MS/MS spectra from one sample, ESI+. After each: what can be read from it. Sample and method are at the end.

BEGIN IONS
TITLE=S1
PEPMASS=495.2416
133.0839 9
169.0457 8
185.0817 9 C9H13O4+
221.1399 9
224.1230 8
262.9297 10
269.0155 11
311.9624 10
337.8565 10
345.2672 10
397.2711 100 C24H38NaO3+
398.2755 19
415.2711 9 C22H39O7+
415.6504 11
429.0474 11
441.0775 10
466.9820 9
485.1204 10
END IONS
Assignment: Tentative composition C24H40NaO7S+. This scan alone may not settle the call. Eluted at 4.4 min.
Candidates for C24H40O7S [M+Na]+, with the chance of each: 16% CC(CCC(=O)O)C1CCC2C3CCC4CC(OS(=O)(=O)O)CCC4(C)C3CC(O)C12C; 4% Chenodeoxycholic acid sulfate, CC(CCC(=O)O)C1CCC2C3C(OS(=O)(=O)O)CC4CC(O)CCC4(C)C3CCC12C; 3% deoxycholic acid 12-sulfate, CC(CCC(=O)O)C1CCC2C3CCC4CC(O)CCC4(C)C3CC(OS(=O)(=O)O)C12C; 77% none of these

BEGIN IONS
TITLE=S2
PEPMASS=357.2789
95.0859 3 C7H11+
119.0849 4 C9H11+
121.1001 6 C9H13+
133.1023 6 C10H13+
135.1149 4
138.9947 11
147.1184 5
163.1487 5 C12H19+
189.1632 7 C14H21+
201.1645 6 C15H21+
215.1790 6 C16H23+
217.1962 4 C16H25+
221.1523 5 C14H21O2+
222.1587 4
248.1784 3
339.2723 4
355.2778 4
357.2809 100
END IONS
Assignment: Ion formula C24H37O2+; adduct and structure open. Class: Steroids and steroid derivatives. Possibly formed in the source. Eluted at 4.4 min.

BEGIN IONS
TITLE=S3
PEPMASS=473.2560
146.0944 6
147.0429 6
150.0529 6
161.1329 11 C12H17+
163.1492 8 C12H19+
193.1228 6 C12H17O2+
229.0445 5
243.2154 9 C15H31S+
247.1736 10 C13H27O2S+
257.2258 6 C19H29+
275.2006 7 C18H27O2+
276.2039 8
276.9560 7
357.2812 100 C21H41O2S+
358.2800 27
375.2715 7
375.2996 11
383.1194 8
END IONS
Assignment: Likely Ursodeoxycholic acid 3-sulfate, CC(CCC(=O)O)C1CCC2C3C(O)CC4CC(OS(=O)(=O)O)CCC4(C)C3CCC12C or a close isomer (C24H40O7S, [M+H]+). Eluted at 4.4 min.
Candidates for C24H40O7S [M+H]+, with the chance of each: 6% Chenodeoxycholic acid sulfate, CC(CCC(=O)O)C1CCC2C3C(OS(=O)(=O)O)CC4CC(O)CCC4(C)C3CCC12C; 5% Ursodeoxycholic acid 3-sulfate, CC(CCC(=O)O)C1CCC2C3C(O)CC4CC(OS(=O)(=O)O)CCC4(C)C3CCC12C; 3% CC(CCC(=O)O)C1CCC2C3CCC4CC(OS(=O)(=O)O)CCC4(C)C3CC(O)C12C; 86% none of these

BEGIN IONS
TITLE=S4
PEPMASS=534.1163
133.0880 8
138.9697 12
138.9956 100 C7H4ClO+
140.9942 29 C3H6ClO4+
174.0900 21
175.0961 12 C8H15O4+
252.1257 9
296.0984 10 C10H18NO9+
313.6736 11
357.2849 9
378.1111 19 C19H21ClNO5+
401.2354 9
437.0080 10
446.3604 9
447.2495 14
465.2606 19
481.6513 9
516.1126 22
END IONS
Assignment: [M+H]+ of C25H24ClNO10; a weak lead is INDOMETHACIN glucuronide, COc1ccc2c(c1)c(CC(=O)OC1OC(C(=O)O)C(O)C(O)C1O)c(C)n2C(=O)c1ccc(Cl)cc1 or something close to it. Eluted at 4.4 min.
Candidates for C25H24ClNO10 [M+H]+, with the chance of each: 47% INDOMETHACIN glucuronide, COc1ccc2c(c1)c(CC(=O)OC1OC(C(=O)O)C(O)C(O)C1O)c(C)n2C(=O)c1ccc(Cl)cc1; 53% none of these

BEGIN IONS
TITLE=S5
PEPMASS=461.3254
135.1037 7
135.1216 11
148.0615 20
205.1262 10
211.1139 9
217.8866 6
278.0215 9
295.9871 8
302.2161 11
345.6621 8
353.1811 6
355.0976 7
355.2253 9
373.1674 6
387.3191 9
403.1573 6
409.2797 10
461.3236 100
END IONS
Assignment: Tentative composition C28H45O5+. This scan alone may not settle the call. Eluted at 4.5 min.

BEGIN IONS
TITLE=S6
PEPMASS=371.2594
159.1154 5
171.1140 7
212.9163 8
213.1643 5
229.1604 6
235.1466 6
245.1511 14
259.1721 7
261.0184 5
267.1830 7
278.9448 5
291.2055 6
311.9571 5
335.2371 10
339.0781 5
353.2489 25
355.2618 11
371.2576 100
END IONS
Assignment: Tentative composition C24H35O3+. Eluted at 4.5 min.

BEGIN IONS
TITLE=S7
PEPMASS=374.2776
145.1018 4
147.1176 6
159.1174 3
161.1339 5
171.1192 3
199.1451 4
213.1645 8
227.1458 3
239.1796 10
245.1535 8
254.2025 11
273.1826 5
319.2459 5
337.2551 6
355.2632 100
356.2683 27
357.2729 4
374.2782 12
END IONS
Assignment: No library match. Candidate ion formulas, none certain: C22H36N3O2+ (score 0.69, explains 78%). Top candidate: [M+H]+ of C22H35N3O2. Under C22H36N3O2+: peaks explained: 245.1535 C16H21O2+, 239.1796 C18H23+, 213.1645 C16H21+, 199.1451 C10H19N2O2+, 161.1339 C12H17+, 147.1176 C11H15+. Eluted at 4.6 min.

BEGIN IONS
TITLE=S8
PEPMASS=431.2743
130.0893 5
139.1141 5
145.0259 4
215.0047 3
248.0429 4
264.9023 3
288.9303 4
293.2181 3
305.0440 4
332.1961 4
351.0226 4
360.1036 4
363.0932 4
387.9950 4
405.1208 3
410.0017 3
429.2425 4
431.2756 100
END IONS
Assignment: Tentative composition C24H40NaO5+. This scan alone may not settle the call. Eluted at 4.6 min.

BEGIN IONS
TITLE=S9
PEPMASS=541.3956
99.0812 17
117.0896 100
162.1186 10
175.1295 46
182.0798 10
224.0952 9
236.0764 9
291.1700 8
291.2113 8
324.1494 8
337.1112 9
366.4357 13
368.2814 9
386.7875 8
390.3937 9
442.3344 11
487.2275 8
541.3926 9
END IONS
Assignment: Ion formula C27H57O10+; adduct and structure open. Eluted at 4.6 min.

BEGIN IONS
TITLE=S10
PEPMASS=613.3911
109.1033 9
124.0789 10
127.1119 12 C8H15O+
133.0825 15
189.1638 11 C14H21+
201.1641 16 C15H21+
255.2021 11
308.1512 9
337.1102 15
365.3213 32
383.3297 100 C27H43O+
384.3294 25
395.2264 10 C18H35O9+
401.3461 18
402.3579 13
522.7228 9
559.3577 11
611.3007 9
END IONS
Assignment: Ion formula C33H57O10+; adduct and structure open. This scan alone may not settle the call. Eluted at 4.6 min.

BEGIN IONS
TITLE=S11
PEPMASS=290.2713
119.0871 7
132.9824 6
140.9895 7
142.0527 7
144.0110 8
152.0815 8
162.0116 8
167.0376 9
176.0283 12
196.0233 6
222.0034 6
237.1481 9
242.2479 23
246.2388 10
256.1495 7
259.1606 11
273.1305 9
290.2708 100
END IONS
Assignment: Tentative composition C16H36NO3+. This scan alone may not settle the call. Eluted at 4.7 min.

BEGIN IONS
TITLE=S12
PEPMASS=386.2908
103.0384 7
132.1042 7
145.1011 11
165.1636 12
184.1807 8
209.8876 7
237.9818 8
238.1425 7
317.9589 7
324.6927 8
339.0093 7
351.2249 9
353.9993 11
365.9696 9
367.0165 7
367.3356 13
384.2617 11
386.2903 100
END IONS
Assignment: Tentative composition C21H40NO5+. This scan alone may not settle the call. Eluted at 4.7 min.

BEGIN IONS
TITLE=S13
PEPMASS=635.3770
147.0441 10 C9H7O2+
157.0503 9 C7H9O4+
177.1122 27 C8H17O4+
189.8761 10
190.9498 7
192.0455 8
287.0240 9
293.2190 9
303.7400 12
327.0375 8
375.0928 8
397.1930 8
459.3441 100 C27H48NaO4+
460.3506 30
463.9441 8
518.5392 12
613.6703 10
635.3750 100 C33H56NaO10+ (precursor)
END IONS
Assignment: Ion C33H56NaO10+, likely [M+Na]+ of C33H56O10; structure open. This scan alone may not settle the call. Eluted at 4.8 min.

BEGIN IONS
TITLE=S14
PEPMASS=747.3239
168.0580 9
177.0530 9
208.0599 13 C10H10NO4+
227.1185 13 C14H15N2O+
282.1539 9 C11H24NO7+
299.1391 79 C17H19N2O3+
300.1429 16
365.2330 9
461.1924 100 C23H29N2O8+
462.2000 23
583.2559 10
584.2102 12
585.2841 17
586.2769 20
629.0605 9
651.3467 9
744.2449 10
745.0606 9
END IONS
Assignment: Tentative composition C39H47N4O11+. This scan alone may not settle the call. Eluted at 4.8 min.
Candidates for C39H46N4O11 [M+H]+, with the chance of each: 25% C=CC1=C(C)C(=Cc2[nH]c(Cc3[nH]c(C=C4NC(=O)C(C)=C4C=C)c(C)c3CCC(=O)OCC3OC(O)C(O)C(O)C3O)c(CCC(=O)O)c2C)NC1=O; 13% C=CC1=C(C)C(=Cc2[nH]c(Cc3[nH]c(C=C4NC(=O)C(C)=C4C=C)c(C)c3CCC(=O)O)c(CCC(=O)OC3OC(CO)C(O)C(O)C3O)c2C)NC1=O; 62% none of these

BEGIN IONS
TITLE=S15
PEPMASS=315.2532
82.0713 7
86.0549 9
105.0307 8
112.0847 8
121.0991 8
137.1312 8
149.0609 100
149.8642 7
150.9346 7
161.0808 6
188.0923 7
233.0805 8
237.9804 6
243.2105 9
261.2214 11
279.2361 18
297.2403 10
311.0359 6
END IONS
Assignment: Ion C18H35O4+, likely [M+H]+ of C18H34O4; structure open. Eluted at 4.9 min.

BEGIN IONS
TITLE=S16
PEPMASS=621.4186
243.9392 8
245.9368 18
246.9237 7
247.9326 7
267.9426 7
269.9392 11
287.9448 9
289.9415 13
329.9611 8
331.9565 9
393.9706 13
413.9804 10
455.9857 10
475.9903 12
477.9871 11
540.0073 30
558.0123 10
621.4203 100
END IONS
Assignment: Ion formula C30H62NaO11+; adduct and structure open. This ion alone may not settle the call. Much of the strong signal is not assigned to this ion. Eluted at 4.9 min.

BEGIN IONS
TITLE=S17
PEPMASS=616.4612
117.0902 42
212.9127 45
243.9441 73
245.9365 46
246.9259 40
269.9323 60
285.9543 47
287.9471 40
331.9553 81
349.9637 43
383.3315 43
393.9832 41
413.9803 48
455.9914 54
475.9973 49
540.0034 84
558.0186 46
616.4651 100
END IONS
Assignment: Tentative composition C30H66NO11+. This scan alone may not settle the call. Much of the strong signal is not assigned to this ion. Eluted at 4.9 min.

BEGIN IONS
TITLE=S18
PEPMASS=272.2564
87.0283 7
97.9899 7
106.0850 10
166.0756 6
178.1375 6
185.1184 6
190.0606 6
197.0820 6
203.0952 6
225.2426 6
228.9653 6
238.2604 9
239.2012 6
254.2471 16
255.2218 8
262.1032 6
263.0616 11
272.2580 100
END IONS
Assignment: Tentative composition C16H34NO2+. This scan alone may not settle the call. Eluted at 4.9 min.

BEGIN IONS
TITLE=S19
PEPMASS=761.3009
115.0217 6
175.0408 5
225.1009 5 C14H13N2O+
241.1342 21 C15H17N2O+
242.1361 6
256.1342 5 C16H18NO2+
271.1473 7 C21H19+
297.1150 7 C19H13N4+
299.1404 100 C17H19N2O3+
323.1441 5
475.1712 87
476.1765 32
477.1745 6
477.4612 5
583.2563 16
676.9762 5
759.2897 13
761.3119 6 C39H45N4O12+ (precursor)
END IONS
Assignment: Ion C39H45N4O12+, likely [M+H]+ of C39H44N4O12; structure open. This scan alone may not settle the call. Eluted at 4.9 min.
Candidates for C39H44N4O12 [M+H]+, with the chance of each: 16% Bilirubin glucuronide, C=CC1=C(C)C(=Cc2[nH]c(Cc3[nH]c(C=C4NC(=O)C(C)=C4C=C)c(C)c3CCC(=O)O)c(CCC(=O)OC3OC(C(=O)O)C(O)C(O)C3O)c2C)NC1=O; 9% mono(glucosyluronic acid)bilirubin, C=CC1=C(C)C(=Cc2[nH]c(Cc3[nH]c(C=C4NC(=O)C(C)=C4C=C)c(C)c3CCC(=O)OC3OC(C(=O)O)C(O)C(O)C3O)c(CCC(=O)O)c2C)NC1=O; 4% C=CC1=C(C)C(=CC2=NC(Cc3[nH]c(C=C4NC(=O)C(C)=C4C=C)c(C)c3CCC(=O)OC3OC(C(=O)O)C(O)C(O)C3O)C(CCC(=O)O)=C2C)NC1=O; 3% C=CC1=C(C)C(=Cc2[nH]c(Cc3[nH]c(C=C4NC(=O)C(C)=C4C=C)c(C)c3CCC(=O)OC3C(O)C(O)OC(C(=O)O)C3O)c(CCC(=O)O)c2C)NC1=O; 68% none of these

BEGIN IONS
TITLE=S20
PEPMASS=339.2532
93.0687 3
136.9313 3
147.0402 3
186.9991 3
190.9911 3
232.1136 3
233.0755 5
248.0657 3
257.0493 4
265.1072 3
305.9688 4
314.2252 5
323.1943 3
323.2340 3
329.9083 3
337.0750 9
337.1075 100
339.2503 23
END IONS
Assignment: Tentative composition C18H36NaO4+. This scan alone may not settle the call. Much of the strong signal is not assigned to this ion. Eluted at 5.0 min.

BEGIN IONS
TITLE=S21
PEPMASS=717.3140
133.0875 7
239.1203 5
284.1357 6 C10H22NO8+
286.0654 5
299.0688 6
299.1382 100 C17H19N2O3+
300.1471 9
307.1516 7 C12H23N2O7+
333.9896 5
431.1823 9 C22H27N2O7+
432.1897 8
505.1879 6 C29H29O8+
585.2720 12 C33H37N4O6+
586.1570 6
586.2796 11
597.4943 6
634.3590 5
710.2298 6
END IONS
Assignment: Tentative composition C38H45N4O10+. This scan alone may not settle the call. Eluted at 5.0 min.
Candidates for C38H44N4O10 [M+H]+, with the chance of each: 25% C=CC1=C(C)C(=Cc2[nH]c(Cc3[nH]c(C=C4NC(=O)C(C)=C4C=C)c(C)c3CCC(=O)O)c(CCC(=O)OC3OCC(O)C(O)C3O)c2C)NC1=O; 75% none of these

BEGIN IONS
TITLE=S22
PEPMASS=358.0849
105.0340 7 C7H5O+
110.9972 7
129.0119 5
131.0237 6
138.9951 100 C7H4ClO+
139.9903 13 C6H3ClNO+
140.9894 11
162.1211 6
174.0909 10 C11H12NO+
221.1514 5
254.0542 6
254.2134 5
268.1776 5
337.2191 5
342.2601 5
344.1003 6
356.2808 10
358.0847 15 C19H17ClNO4+ (precursor)
END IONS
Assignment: Tentatively Indomethacin, COc1ccc2c(c1)c(CC(=O)O)c(C)n2C(=O)c1ccc(Cl)cc1 (C19H16ClNO4, [M+H]+). Eluted at 5.1 min.
Candidates for C19H16ClNO4 [M+H]+, with the chance of each: 58% Indomethacin, COc1ccc2c(c1)c(CC(=O)O)c(C)n2C(=O)c1ccc(Cl)cc1; 9% clometacin, COc1ccc2c(C(=O)c3ccc(Cl)cc3)c(C)n(CC(=O)O)c2c1; 33% none of these

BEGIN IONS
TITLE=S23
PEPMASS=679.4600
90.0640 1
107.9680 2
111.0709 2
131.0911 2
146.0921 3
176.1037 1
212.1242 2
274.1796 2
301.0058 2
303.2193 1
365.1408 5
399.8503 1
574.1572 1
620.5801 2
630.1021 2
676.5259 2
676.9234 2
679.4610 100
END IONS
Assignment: Tentative composition C33H68NaO12+. This ion alone may not settle the call. Eluted at 5.1 min.

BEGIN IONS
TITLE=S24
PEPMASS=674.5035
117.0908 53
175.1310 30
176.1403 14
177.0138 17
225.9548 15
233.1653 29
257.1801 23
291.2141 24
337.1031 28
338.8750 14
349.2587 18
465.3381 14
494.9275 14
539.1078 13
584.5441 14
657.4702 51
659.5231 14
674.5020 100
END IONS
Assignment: Tentative composition C33H72NO12+. This scan alone may not settle the call. Much of the strong signal is not assigned to this ion. Eluted at 5.1 min.

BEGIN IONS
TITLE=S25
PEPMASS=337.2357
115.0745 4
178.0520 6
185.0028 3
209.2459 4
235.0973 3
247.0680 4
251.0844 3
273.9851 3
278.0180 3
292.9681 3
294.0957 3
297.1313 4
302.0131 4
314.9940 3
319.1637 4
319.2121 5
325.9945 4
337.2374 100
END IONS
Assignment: Tentative composition C20H33O4+. This scan alone may not settle the call. Eluted at 5.2 min.

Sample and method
Sample origin: Homo sapiens
Instrument: impact
Preparation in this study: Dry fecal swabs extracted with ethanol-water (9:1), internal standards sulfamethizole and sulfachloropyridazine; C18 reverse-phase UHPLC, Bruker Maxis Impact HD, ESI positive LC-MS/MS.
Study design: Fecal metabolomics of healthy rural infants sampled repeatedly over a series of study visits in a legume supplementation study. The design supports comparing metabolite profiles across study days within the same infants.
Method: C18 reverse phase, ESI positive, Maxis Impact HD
Time: day 12
Clinical group: healthy
Material: feces
Extract: ethanol-water (9:1)
Title: Malawi Legume Study
MassIVE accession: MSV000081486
